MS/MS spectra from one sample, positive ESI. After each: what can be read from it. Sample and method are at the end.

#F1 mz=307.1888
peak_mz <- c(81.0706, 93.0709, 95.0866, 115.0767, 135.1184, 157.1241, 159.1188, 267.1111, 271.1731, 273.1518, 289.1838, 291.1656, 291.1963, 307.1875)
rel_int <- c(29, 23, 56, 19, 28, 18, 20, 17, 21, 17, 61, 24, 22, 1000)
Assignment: Fragments with one fitting formula: 95.0866 C7H11+, 93.0709 C7H9+, 81.0706 C6H9+. Retention time: 220 s.

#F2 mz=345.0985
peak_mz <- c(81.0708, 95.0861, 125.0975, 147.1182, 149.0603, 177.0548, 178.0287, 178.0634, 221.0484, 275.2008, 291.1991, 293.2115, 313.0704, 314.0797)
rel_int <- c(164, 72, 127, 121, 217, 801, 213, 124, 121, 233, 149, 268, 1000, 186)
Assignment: Precursor loses CH4O to 313.0704. Fragments with one fitting formula: 95.0861 C7H11+, 81.0708 C6H9+. Retention time: 220 s.

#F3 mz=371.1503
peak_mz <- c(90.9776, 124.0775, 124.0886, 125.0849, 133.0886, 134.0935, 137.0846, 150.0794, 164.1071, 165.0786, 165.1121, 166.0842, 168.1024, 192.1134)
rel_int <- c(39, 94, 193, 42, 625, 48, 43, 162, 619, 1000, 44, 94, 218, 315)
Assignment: Formula candidates: C22H19N4O2+, score 0.13. Retention time: 218 s.

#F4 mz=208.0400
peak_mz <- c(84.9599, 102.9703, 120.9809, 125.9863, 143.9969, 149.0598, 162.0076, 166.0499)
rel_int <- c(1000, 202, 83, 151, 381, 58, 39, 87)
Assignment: Reads as calcium adduct ion (CaC7H10N3O2+). Retention time: 220 s.

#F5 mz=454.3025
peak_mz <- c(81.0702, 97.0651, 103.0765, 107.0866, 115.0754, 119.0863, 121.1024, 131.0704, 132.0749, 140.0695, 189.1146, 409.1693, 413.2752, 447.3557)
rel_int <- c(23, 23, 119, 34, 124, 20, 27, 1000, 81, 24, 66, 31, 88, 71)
assignment <- c(NA, NA, "C5H11O2+", NA, "C6H11O2+", NA, NA, "C6H11O3+", NA, NA, NA, NA, "C19H41O9+ loss of C2H3N", NA)
Assignment: Ion formula probably C21H44NO9+. Retention time: 222 s.

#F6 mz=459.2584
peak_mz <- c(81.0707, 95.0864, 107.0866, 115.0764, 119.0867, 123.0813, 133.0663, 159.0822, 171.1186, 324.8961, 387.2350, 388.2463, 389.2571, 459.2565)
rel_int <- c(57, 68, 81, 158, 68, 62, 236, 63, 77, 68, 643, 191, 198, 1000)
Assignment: Fragments with one fitting formula: 123.0813 C8H11O+, 119.0867 C9H11+, 115.0764 C6H11O2+, 107.0866 C8H11+, 95.0864 C7H11+, 81.0707 C6H9+. Retention time: 223 s.

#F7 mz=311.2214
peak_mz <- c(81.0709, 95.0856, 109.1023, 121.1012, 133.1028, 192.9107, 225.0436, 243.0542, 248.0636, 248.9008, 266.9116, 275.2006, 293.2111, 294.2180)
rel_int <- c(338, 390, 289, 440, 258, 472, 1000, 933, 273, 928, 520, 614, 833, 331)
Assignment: Composition C18H31O4+; not identified further. Much of the strong signal is not assigned to this ion. Retention time: 219 s.

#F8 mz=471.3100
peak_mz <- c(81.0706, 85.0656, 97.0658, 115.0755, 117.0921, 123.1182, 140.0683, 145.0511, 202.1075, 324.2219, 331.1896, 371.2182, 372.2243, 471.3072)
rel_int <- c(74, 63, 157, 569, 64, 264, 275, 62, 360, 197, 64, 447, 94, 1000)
assignment <- c("C6H9+", "C5H9O+", "C6H9O+", "C6H11O2+", "C6H13O2+", NA, NA, NA, "C9H16NO4+", "C21H28N2O+•", NA, "C18H31N2O6+ loss of C6H12O", NA, "precursor")
Assignment: Ion formula probably C24H43N2O7+. A better scan would help confirm this. Retention time: 222 s.

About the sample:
Sample origin: Zea mays
Mass spectrometer: Q-Exactive
Preparation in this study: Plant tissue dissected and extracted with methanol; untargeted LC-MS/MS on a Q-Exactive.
Extract: methanol
Treatment: untreated control
Material: corn plant tissue
Study: Corn-Bacillus Interaction V
MassIVE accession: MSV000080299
